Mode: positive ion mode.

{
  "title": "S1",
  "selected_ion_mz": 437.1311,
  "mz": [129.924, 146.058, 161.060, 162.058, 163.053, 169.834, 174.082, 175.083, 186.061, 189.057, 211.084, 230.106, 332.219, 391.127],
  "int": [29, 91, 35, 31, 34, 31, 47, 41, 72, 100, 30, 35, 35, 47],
  "ann": ["", "", "C10H9O2+", "", "C13H7+", "", "", "", "", "", "", "", "", "C22H19N2O5+"]
}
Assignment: [M+H]+ of C23H20N2O7; probably CC(Oc1ccc2ccc(=O)oc2c1)C(=O)NC(Cc1c[nH]c2ccc(O)cc12)C(=O)O or a near isomer. RT = 3.6 min.
Structure candidates for C23H20N2O7 [M+H]+, most likely first: CC(Oc1ccc2ccc(=O)oc2c1)C(=O)NC(Cc1c[nH]c2ccc(O)cc12)C(=O)O: 0.42 | Cc1cc(=O)oc2cc(OCC(=O)NC(Cc3c[nH]c4ccc(O)cc34)C(=O)O)ccc12: 0.27 | none of these: 0.31

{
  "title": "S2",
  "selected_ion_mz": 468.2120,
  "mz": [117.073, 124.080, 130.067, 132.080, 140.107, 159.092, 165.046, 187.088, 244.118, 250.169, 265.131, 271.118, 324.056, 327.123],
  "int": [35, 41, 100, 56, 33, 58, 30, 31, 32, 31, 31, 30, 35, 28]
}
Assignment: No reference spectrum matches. No confident formula. Losses from the precursor: C8H13NO5 to 265.131. RT = 4.8 min

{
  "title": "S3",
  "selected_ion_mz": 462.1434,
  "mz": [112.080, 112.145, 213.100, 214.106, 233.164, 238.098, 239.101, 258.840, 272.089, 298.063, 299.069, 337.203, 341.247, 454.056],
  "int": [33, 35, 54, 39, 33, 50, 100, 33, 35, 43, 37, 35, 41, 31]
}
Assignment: Tentatively COc1ccc(C=CC(=O)NC(=S)N2CC3CC(C2)c2cccc(=O)n2C3)cc1OC (C23H25N3O4S, [M+Na]+). Class: Lupin alkaloids. This ion alone may not settle the call. RT = 4.1 min

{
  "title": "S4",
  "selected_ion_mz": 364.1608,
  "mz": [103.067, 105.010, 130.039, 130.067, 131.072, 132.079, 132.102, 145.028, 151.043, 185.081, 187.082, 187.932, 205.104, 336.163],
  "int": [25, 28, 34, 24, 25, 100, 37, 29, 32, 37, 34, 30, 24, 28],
  "ann": ["", "", "C7H4N3+", "C9H8N+", "C6H11O3+", "", "C6H14NO2+", "C9H5O2+", "", "", "", "", "C16H13+", ""]
}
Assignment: Tentative composition C21H22N3O3+. This scan alone may not settle the call. RT = 3.6 min.
Structure candidates for C21H21N3O3 [M+H]+, most likely first: O=C(O)C(Cc1c[nH]c2ccccc12)NC(=O)C1Cc2ccccc2CN1: 0.30 | O=C(O)C(Cc1cc2ccccc2[nH]1)NC(=O)C1Cc2ccccc2CN1: 0.05 | none of these: 0.65

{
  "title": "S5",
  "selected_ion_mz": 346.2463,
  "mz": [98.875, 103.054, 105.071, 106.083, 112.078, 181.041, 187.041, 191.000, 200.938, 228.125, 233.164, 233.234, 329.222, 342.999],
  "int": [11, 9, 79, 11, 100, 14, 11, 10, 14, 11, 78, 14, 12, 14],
  "ann": ["", "C8H7+", "C8H9+", "", "C6H10NO+", "", "", "", "", "", "C14H21N2O+", "", "C20H29N2O2+", ""]
}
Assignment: C20H32N3O2+; most likely C20H31N3O2 as [M+H]+. No structure assigned. Class: Carboxylic acids and derivatives. RT = 3.9 min.
Structure candidates for C20H31N3O2 [M+H]+, most likely first: Cc1ccc(CNC(=O)C2CCN(C(=O)C(N)CC(C)C)CC2)cc1: 0.31 | none of these: 0.69

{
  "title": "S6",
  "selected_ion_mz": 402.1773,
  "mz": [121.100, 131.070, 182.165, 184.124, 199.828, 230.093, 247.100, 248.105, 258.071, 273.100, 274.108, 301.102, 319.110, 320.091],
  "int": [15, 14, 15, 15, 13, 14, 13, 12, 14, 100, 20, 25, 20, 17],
  "ann": ["C9H13+", "C6H11O3+", "", "", "", "C12H12N3O2+", "", "", "", "C18H13N2O+", "", "", "", ""]
}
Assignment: C24H24N3O3+; most likely C24H23N3O3 as [M+H]+. No structure assigned. This scan alone may not settle the call. RT = 5.4 min.
Structure candidates for C24H23N3O3 [M+H]+, most likely first: COc1ccccc1-c1nc(C(=O)NCC2CCCO2)cc2c1[nH]c1ccccc12: 0.14 | COc1ccccc1-c1[nH]c(C(=O)NCC2CCCO2)cc2c3ccccc3nc1-2: 0.11 | COc1cccc(-c2[nH]c(C(=O)NCC3CCCO3)cc3c4ccccc4nc2-3)c1: 0.09 | COc1ccc(-c2[nH]c(C(=O)NCC3CCCO3)cc3c4ccccc4nc2-3)cc1: 0.08 | COc1cccc(-c2nc(C(=O)NCC3CCCO3)cc3c2[nH]c2ccccc23)c1: 0.03 | none of these: 0.55

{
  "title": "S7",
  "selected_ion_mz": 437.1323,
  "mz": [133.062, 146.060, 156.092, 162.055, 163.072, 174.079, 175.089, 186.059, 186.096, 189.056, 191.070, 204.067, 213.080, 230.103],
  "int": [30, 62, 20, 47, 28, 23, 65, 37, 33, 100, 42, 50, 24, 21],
  "ann": ["C4H9N2O3+", "C9H8NO+", "", "C9H8NO2+", "C5H11N2O4+", "", "", "", "", "C11H9O3+", "C11H11O3+", "C11H10NO3+", "", ""]
}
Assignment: [M+H]+ of C23H20N2O7; probably CC(Oc1ccc2ccc(=O)oc2c1)C(=O)NC(Cc1c[nH]c2ccc(O)cc12)C(=O)O or a near isomer. Class: Carboxylic acids and derivatives. RT = 3.9 min.
Structure candidates for C23H20N2O7 [M+H]+, most likely first: CC(Oc1ccc2ccc(=O)oc2c1)C(=O)NC(Cc1c[nH]c2ccc(O)cc12)C(=O)O: 0.43 | Cc1cc(=O)oc2cc(OCC(=O)NC(Cc3c[nH]c4ccc(O)cc34)C(=O)O)ccc12: 0.30 | none of these: 0.27

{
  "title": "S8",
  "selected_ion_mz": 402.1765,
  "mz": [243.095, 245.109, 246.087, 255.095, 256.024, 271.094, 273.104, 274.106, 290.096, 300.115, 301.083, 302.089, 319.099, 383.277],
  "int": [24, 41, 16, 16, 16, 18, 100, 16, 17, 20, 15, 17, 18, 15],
  "ann": ["C17H11N2+", "C17H13N2+", "C12H12N3O3+", "C18H11N2+", "", "", "C18H13N2O+", "", "", "C19H14N3O+", "", "", "", ""]
}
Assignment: C24H24N3O3+; most likely C24H23N3O3 as [M+H]+. No structure assigned. This scan alone may not settle the call. RT = 5.3 min.
Structure candidates for C24H23N3O3 [M+H]+, most likely first: COc1ccccc1-c1nc(C(=O)NCC2CCCO2)cc2c1[nH]c1ccccc12: 0.14 | COc1ccccc1-c1[nH]c(C(=O)NCC2CCCO2)cc2c3ccccc3nc1-2: 0.11 | COc1cccc(-c2[nH]c(C(=O)NCC3CCCO3)cc3c4ccccc4nc2-3)c1: 0.09 | COc1ccc(-c2[nH]c(C(=O)NCC3CCCO3)cc3c4ccccc4nc2-3)cc1: 0.08 | COc1cccc(-c2nc(C(=O)NCC3CCCO3)cc3c2[nH]c2ccccc23)c1: 0.03 | none of these: 0.55

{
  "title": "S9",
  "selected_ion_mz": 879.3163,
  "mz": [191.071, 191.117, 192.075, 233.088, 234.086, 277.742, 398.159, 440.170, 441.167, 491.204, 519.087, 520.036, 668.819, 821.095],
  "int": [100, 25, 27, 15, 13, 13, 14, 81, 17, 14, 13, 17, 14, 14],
  "ann": ["", "C11H15N2O+", "", "", "", "", "", "", "", "", "", "", "", ""]
}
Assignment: Tentatively COc1ccc(C=CC(=O)NC(=S)N2CC3CC(C2)c2cccc(=O)n2C3)cc1OC (C23H25N3O4S, [2M+H]+). This ion alone may not settle the call. RT = 4.1 min

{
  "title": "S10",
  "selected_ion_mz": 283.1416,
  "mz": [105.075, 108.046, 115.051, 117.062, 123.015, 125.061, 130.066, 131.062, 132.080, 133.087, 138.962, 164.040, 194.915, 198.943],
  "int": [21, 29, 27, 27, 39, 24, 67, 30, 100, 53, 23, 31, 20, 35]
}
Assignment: Tentative composition C17H19N2O2+. This scan alone may not settle the call. Much of the strong signal is not assigned to this ion. RT = 3.6 min

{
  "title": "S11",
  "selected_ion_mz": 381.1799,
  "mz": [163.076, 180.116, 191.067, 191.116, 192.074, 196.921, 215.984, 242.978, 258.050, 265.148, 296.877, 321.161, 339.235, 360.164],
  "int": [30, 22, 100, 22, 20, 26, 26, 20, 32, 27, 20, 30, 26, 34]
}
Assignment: The ion is C22H25N2O4+. This scan alone may not settle the call. Much of the strong signal is not assigned to this ion. RT = 3.9 min

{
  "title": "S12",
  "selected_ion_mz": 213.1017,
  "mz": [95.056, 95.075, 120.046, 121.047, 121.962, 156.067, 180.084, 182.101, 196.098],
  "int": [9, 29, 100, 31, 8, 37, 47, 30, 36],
  "ann": ["", "", "C7H6NO+", "", "", "", "", "", ""]
}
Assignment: Tentative composition C13H13N2O+. RT = 4.8 min

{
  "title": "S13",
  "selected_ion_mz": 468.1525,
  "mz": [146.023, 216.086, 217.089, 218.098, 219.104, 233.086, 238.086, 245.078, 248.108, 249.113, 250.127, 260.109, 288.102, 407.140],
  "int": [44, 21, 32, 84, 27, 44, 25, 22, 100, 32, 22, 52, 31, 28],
  "ann": ["", "", "", "C16H12N+", "", "", "C15H12NO2+", "", "C17H14NO+", "", "", "C18H14NO+", "", "C26H19N2O3+"]
}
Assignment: Tentative composition C27H22N3O5+. RT = 5.2 min.
Structure candidates for C27H21N3O5 [M+H]+, most likely first: COc1ccc(C2c3[nH]c4ccccc4c3CC3C(=O)N(c4ccccc4C(=O)O)C(=O)N32)cc1: 0.20 | COc1cccc(C2c3[nH]c4ccccc4c3CC3C(=O)N(c4ccccc4C(=O)O)C(=O)N32)c1: 0.17 | COc1cccc(C2c3[nH]c4ccccc4c3CC3C(=O)N(c4ccc(C(=O)O)cc4)C(=O)N32)c1: 0.14 | none of these: 0.49

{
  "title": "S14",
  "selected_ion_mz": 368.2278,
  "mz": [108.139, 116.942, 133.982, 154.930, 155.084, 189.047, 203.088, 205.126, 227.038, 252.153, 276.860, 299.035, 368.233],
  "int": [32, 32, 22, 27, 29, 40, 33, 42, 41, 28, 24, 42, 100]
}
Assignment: Tentative composition C20H31N3NaO2+. This ion alone may not settle the call. Much of the strong signal is not assigned to this ion. RT = 3.9 min

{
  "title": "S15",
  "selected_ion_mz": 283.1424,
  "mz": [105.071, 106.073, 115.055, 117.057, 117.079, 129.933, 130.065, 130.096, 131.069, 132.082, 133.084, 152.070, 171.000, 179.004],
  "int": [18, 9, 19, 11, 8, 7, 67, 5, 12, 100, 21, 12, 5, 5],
  "ann": ["C8H9+", "", "C9H7+", "", "", "", "C9H8N+", "", "", "C9H10N+", "", "C8H10NO2+", "", ""]
}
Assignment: C17H19N2O2+; most likely C17H18N2O2 as [M+H]+. No structure assigned. Class: Carboxylic acids and derivatives. RT = 3.6 min

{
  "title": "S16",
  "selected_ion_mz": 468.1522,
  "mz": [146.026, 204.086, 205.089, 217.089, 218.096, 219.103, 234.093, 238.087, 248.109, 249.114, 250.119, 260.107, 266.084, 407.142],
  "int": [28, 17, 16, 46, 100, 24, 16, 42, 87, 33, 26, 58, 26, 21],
  "ann": ["C5H5FNO3+", "", "", "", "", "C13H15O3+", "", "", "", "", "", "", "C16H12NO3+", ""]
}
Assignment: Tentative composition C25H21F3N3O3+. RT = 5.2 min.
Structure candidates for C25H20F3N3O3 [M+H]+, most likely first: COc1cccc(-c2ccc(CNC(=O)Nc3ccc(OC(F)(F)F)cc3)c3cnccc23)c1: 0.19 | COc1ccc2cc(-c3ccc(CC(=O)Nc4cc(C5(C(F)(F)F)CC5)on4)cc3)cnc2c1: 0.03 | none of these: 0.78

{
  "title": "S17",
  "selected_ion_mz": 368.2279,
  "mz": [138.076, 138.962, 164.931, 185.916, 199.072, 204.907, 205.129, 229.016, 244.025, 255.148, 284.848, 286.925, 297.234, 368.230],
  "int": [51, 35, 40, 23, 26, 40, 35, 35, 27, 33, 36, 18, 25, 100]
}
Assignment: Tentative composition C20H31N3NaO2+. This ion alone may not settle the call. RT = 3.9 min

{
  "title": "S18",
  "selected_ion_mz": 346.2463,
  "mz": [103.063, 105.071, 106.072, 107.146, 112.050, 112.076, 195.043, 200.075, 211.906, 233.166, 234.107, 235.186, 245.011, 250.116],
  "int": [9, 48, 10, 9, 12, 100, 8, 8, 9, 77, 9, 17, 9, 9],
  "ann": ["", "C8H9+", "", "", "C4H6N3O+", "C6H10NO+", "", "", "", "C14H21N2O+", "", "", "", ""]
}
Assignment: Tentative composition C20H32N3O2+. Class: Carboxylic acids and derivatives. RT = 3.9 min.
Structure candidates for C20H31N3O2 [M+H]+, most likely first: Cc1ccc(CNC(=O)C2CCN(C(=O)C(N)CC(C)C)CC2)cc1: 0.21 | none of these: 0.79

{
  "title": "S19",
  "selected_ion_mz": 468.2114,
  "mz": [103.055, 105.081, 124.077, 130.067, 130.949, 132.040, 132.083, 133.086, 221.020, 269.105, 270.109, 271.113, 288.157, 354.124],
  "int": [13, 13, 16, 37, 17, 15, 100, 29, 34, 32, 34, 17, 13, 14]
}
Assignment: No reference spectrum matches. Ranked ion formulas (unconfirmed): C23H29F3N3O4+ 0.30; C26H28F2N3O3+ 0.24. RT = 4.4 min

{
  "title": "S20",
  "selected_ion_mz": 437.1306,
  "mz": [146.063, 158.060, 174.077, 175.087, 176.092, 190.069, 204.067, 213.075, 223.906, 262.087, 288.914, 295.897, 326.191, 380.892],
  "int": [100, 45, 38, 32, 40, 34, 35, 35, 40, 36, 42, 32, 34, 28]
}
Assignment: Tentative composition C23H21N2O7+. This scan alone may not settle the call. Much of the strong signal is not assigned to this ion. RT = 3.5 min

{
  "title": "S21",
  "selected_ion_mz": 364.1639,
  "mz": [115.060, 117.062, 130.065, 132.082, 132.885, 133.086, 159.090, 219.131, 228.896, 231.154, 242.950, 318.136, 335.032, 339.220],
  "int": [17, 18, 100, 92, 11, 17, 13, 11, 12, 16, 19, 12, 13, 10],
  "ann": ["", "", "C9H8N+", "C9H10N+", "", "", "", "", "", "", "", "", "", ""]
}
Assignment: Tentatively O=C(O)C(Cc1c[nH]c2ccccc12)NC(=O)C1Cc2ccccc2CN1 or a related isomer (C21H21N3O3, [M+H]+). RT = 3.6 min.
Structure candidates for C21H21N3O3 [M+H]+, most likely first: O=C(O)C(Cc1c[nH]c2ccccc12)NC(=O)C1Cc2ccccc2CN1: 0.66 | none of these: 0.34

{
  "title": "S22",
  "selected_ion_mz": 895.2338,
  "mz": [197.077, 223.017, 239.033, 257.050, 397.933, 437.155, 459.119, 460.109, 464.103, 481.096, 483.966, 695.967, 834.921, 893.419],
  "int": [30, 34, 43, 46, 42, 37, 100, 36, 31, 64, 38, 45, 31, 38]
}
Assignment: C46H40N4NaO14+; most likely C23H20N2O7 as [2M+Na]+. No structure assigned. Class: Carboxylic acids and derivatives. This ion alone may not settle the call. RT = 4.0 min

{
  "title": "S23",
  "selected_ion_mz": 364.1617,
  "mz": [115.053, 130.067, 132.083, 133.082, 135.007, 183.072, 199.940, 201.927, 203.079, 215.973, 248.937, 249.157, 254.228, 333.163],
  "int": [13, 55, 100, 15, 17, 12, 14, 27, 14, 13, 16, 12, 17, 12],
  "ann": ["C9H7+", "C9H8N+", "C9H10N+", "", "", "", "", "", "", "", "", "", "", ""]
}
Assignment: Tentatively O=C(O)C(Cc1c[nH]c2ccccc12)NC(=O)C1Cc2ccccc2CN1 or a related isomer (C21H21N3O3, [M+H]+). RT = 3.6 min.
Structure candidates for C21H21N3O3 [M+H]+, most likely first: O=C(O)C(Cc1c[nH]c2ccccc12)NC(=O)C1Cc2ccccc2CN1: 0.66 | none of these: 0.34

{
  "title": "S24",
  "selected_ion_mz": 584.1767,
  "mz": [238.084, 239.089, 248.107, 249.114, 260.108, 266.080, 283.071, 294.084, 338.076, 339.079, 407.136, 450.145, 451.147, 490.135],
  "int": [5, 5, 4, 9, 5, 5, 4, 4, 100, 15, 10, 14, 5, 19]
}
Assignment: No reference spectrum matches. Ranked ion formulas (unconfirmed): C29H30NO12+ 0.10. RT = 5.2 min

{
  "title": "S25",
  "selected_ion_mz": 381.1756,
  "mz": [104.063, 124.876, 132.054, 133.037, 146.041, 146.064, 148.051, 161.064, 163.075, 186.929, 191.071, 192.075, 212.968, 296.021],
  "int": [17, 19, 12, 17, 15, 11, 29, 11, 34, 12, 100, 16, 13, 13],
  "ann": ["", "", "", "", "", "", "", "", "C10H11O2+", "", "C11H11O3+", "", "", ""]
}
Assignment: C22H25N2O4+; most likely C22H24N2O4 as [M+H]+. No structure assigned. This scan alone may not settle the call. RT = 4.0 min

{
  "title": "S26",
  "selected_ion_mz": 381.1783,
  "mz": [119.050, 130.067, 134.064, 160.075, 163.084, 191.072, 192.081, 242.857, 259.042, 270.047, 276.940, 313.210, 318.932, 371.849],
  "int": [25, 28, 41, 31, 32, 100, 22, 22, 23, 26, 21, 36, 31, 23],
  "ann": ["C8H7O+", "C9H8N+", "", "C10H10NO+", "", "C11H11O3+", "C14H10N+", "", "", "", "", "", "", ""]
}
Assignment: Tentative composition C22H25N2O4+. This scan alone may not settle the call. RT = 3.7 min

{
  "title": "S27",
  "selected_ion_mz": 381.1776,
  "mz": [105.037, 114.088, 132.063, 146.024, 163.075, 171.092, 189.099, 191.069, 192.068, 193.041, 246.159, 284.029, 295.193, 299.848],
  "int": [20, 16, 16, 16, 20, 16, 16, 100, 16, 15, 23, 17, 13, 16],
  "ann": ["", "", "", "", "C10H11O2+", "C11H11N2+", "", "C11H11O3+", "", "", "", "", "", ""]
}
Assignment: C22H25N2O4+; most likely C22H24N2O4 as [M+H]+. No structure assigned. RT = 3.9 min

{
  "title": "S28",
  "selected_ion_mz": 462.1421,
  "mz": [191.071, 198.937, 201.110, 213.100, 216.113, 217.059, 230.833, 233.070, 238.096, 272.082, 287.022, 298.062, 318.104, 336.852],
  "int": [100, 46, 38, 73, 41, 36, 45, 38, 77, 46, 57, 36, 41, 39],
  "ann": ["C11H11O3+", "", "", "", "", "", "", "", "", "", "", "", "", ""]
}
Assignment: Tentatively COc1ccc(C=CC(=O)NC(=S)N2CC3CC(C2)c2cccc(=O)n2C3)cc1OC (C23H25N3O4S, [M+Na]+). Class: Lupin alkaloids. This ion alone may not settle the call. RT = 4.1 min

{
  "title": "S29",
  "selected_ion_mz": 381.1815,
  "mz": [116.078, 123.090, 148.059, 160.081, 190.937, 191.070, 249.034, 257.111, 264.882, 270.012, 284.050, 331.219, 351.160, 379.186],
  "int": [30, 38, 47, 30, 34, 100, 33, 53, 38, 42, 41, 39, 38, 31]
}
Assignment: Tentative composition C22H25N2O4+. This scan alone may not settle the call. Much of the strong signal is not assigned to this ion. RT = 3.8 min

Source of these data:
MS platform: maXis
Run type: standard
Method: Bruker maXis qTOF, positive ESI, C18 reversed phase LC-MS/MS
Material: natural product library compound MLS001146633
Dataset: NIH Natural Products Library
